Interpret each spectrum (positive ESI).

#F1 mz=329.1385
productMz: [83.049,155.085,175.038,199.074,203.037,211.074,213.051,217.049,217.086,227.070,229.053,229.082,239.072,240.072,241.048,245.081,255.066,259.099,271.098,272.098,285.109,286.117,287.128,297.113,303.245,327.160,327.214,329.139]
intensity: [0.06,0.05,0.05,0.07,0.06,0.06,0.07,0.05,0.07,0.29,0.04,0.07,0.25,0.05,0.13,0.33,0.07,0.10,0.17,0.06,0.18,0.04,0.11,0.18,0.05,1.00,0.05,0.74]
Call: Precursor loses CH4O to 297.113, C2H2O to 287.128. By mass alone: 83.049 C5H7O+. No formula scored well. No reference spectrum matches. tR 6.4 min.

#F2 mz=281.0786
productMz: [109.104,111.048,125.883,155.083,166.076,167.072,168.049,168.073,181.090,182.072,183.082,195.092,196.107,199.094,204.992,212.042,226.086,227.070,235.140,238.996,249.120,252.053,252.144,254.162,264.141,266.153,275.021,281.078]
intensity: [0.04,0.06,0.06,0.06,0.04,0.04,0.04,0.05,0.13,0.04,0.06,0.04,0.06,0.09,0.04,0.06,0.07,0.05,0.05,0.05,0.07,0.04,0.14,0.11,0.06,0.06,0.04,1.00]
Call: Ion formula probably C15H14NaO4+. A better scan would help confirm this. tR 6.4 min.

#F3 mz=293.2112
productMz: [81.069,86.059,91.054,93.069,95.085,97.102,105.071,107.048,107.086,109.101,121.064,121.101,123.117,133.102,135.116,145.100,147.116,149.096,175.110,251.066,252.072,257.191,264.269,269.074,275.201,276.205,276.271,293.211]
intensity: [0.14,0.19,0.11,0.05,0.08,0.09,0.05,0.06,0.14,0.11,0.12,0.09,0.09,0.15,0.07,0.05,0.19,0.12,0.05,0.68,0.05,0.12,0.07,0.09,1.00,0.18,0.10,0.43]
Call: Composition C18H29O3+; not identified further. tR 6.4 min.

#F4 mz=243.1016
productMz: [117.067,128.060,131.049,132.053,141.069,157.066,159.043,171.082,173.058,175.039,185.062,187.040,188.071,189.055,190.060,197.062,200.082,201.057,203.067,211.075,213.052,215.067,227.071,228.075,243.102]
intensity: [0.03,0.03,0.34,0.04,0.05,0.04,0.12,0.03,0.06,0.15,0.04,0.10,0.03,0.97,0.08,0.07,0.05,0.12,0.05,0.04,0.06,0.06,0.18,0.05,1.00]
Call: Composition C15H15O3+; not identified further. A better scan would help confirm this. tR 6.5 min.

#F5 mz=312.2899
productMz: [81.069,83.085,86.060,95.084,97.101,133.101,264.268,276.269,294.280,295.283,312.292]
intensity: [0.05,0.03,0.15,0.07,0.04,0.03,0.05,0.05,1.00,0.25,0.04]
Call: Ion formula probably C19H38NO2+. This ion alone may not settle the call. tR 6.4 min.

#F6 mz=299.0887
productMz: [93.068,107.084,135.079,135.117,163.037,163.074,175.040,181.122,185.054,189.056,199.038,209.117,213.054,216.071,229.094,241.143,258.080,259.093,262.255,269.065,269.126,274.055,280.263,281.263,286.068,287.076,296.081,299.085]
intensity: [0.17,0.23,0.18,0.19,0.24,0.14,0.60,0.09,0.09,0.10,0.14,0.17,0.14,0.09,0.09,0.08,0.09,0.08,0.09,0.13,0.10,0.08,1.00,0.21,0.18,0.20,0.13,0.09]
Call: Ion formula probably C15H16NaO5+. A better scan would help confirm this. tR 6.1 min.

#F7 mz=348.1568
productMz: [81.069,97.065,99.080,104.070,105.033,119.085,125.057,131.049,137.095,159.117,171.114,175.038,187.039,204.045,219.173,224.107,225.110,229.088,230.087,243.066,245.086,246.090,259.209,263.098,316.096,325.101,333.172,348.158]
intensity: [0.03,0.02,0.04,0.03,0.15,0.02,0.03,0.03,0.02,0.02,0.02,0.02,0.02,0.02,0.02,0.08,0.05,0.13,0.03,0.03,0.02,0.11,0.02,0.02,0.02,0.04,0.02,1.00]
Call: Likely formula C20H23NO3 ([M+Na]+, ion C20H23NNaO3+). A better scan would help confirm this. tR 6.3 min.
Peak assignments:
348.158 = precursor
246.090 = C17H12NO+
229.088 = C17H11N+•
224.107 = C15H14NO+
175.038 = C10H7O3+
159.117 = C12H15+
137.095 = C9H13O+
131.049 = C9H7O+
125.057 = C5H10NaO2+
119.085 = C9H11+
105.033 = C7H5O+
104.070 = C4H10NO2+
99.080 = C6H11O+
97.065 = C6H9O+
81.069 = C6H9+

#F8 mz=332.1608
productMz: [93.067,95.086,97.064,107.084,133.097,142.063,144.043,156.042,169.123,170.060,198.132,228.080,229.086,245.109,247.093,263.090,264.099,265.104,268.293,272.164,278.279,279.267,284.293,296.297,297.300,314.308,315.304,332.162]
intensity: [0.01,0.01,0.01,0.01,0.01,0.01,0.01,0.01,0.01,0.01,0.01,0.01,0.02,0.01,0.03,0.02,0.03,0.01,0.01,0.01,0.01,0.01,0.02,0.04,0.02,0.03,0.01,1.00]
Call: Composition C20H23NNaO2+; not identified further. This ion alone may not settle the call. tR 6.6 min.

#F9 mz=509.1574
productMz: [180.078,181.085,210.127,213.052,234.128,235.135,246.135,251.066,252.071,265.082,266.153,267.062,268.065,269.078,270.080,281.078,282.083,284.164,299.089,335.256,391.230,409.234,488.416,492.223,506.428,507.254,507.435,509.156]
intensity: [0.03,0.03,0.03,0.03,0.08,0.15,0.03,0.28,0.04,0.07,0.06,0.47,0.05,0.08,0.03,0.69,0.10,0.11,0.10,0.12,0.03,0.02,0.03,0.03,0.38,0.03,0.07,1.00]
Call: Ion formula probably C29H26NaO7+. A better scan would help confirm this. tR 6.5 min.
Peak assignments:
509.156 = precursor
299.089 = C17H15O5+
281.078 = C15H14NaO4+
269.078 = C14H14NaO4+
267.062 = C14H12NaO4+
265.082 = C15H14NaO3+
251.066 = C14H12NaO3+
213.052 = C11H10NaO3+
181.085 = C10H13O3+

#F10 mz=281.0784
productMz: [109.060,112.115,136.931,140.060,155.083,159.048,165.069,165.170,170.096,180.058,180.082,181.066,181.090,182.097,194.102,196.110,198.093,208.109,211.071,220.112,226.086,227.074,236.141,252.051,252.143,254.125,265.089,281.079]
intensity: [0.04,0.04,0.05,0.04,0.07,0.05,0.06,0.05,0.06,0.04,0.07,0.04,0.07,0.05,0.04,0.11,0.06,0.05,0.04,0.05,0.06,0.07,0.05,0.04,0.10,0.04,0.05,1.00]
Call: Ion formula probably C15H14NaO4+. A better scan would help confirm this. tR 6.4 min.

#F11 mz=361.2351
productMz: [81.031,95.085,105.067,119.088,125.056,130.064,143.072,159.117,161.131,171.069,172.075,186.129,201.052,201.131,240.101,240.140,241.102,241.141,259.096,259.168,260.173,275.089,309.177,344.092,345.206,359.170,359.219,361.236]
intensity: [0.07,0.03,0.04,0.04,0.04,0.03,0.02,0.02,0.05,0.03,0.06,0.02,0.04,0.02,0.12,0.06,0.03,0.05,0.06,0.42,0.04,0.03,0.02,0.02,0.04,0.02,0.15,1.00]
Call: By mass alone: 159.117 C12H15+, 130.064 C9H8N+, 95.085 C7H11+. No formula scored well. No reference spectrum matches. tR 6.5 min.

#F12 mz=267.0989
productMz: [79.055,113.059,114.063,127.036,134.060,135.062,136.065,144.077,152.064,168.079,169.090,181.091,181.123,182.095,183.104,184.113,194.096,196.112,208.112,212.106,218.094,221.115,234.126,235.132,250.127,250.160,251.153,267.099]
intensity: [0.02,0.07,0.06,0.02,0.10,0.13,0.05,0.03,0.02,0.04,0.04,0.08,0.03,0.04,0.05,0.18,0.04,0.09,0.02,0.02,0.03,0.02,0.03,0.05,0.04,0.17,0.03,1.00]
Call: By mass alone: 113.059 C6H9O2+. No formula scored well. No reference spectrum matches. tR 6.6 min.

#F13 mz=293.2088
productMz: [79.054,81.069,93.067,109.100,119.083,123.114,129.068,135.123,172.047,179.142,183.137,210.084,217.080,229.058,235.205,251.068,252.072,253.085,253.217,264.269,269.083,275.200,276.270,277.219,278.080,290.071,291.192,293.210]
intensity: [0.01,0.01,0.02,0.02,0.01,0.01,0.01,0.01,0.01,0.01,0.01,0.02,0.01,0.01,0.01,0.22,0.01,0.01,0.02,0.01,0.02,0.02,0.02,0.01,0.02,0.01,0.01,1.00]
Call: By mass alone: 81.069 C6H9+, 79.054 C6H7+. No formula scored well. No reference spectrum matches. tR 6.5 min.

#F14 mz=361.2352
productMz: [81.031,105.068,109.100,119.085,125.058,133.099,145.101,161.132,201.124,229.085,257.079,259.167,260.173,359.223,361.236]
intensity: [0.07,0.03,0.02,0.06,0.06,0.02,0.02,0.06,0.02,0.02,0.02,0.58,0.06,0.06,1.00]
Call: By mass alone: 161.132 C12H17+, 119.085 C9H11+. No formula scored well. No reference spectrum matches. tR 6.5 min.

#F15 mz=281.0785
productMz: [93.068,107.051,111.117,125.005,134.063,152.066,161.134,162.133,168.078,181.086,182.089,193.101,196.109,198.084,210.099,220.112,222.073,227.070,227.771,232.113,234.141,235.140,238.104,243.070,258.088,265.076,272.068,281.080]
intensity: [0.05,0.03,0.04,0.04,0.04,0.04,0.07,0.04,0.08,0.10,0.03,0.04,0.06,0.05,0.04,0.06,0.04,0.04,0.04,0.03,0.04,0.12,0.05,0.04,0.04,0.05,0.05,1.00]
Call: No formula scored well. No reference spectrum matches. tR 6.5 min.

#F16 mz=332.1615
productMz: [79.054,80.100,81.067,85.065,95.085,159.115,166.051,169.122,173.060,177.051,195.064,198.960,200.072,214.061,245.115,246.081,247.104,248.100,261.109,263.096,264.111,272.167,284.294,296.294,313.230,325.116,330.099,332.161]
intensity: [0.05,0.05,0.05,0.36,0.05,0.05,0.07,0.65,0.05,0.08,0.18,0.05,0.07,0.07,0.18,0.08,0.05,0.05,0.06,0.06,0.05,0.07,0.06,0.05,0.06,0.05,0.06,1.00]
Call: Likely formula C20H23NO2 ([M+Na]+, ion C20H23NNaO2+). This ion alone may not settle the call. tR 6.6 min.
Peak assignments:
332.161 = precursor
214.061 = C14H9NNa+
195.064 = C11H10NNaO+•
173.060 = C11H9O2+
169.122 = C10H17O2+
95.085 = C7H11+
85.065 = C5H9O+
79.054 = C6H7+

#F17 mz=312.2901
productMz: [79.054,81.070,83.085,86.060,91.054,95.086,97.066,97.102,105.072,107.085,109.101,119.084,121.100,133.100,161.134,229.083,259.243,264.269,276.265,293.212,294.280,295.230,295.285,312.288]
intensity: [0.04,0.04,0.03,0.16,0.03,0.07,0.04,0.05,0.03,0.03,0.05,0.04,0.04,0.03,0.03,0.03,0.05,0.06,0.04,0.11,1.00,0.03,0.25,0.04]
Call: Ion formula probably C19H38NO2+. This ion alone may not settle the call. tR 6.5 min.

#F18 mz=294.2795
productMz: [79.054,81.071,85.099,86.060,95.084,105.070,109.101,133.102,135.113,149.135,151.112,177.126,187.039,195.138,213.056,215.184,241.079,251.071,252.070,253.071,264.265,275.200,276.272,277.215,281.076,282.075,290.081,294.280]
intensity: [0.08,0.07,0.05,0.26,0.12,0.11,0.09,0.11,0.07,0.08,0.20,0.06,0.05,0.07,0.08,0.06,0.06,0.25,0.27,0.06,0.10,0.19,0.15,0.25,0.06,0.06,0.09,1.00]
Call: Composition C19H36NO+; not identified further. A better scan would help confirm this. tR 6.5 min.

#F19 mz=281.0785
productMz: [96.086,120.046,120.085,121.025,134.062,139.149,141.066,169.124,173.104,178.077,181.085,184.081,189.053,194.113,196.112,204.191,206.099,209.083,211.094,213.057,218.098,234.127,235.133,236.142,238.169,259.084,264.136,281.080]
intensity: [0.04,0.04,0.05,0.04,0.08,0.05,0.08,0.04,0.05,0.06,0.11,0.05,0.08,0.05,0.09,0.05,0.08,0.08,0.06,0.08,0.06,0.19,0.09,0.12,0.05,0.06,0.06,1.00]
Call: By mass alone: 141.066 C6H9N2O2+. No formula scored well. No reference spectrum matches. tR 6.5 min.

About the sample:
Sample origin: Citrus sinensis
Acquired on: maXis 4G
Preparation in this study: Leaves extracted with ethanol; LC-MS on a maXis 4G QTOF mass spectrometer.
Run details: method: maXis 4G LC-MS; material: leaf; extract: ethanol
Dataset: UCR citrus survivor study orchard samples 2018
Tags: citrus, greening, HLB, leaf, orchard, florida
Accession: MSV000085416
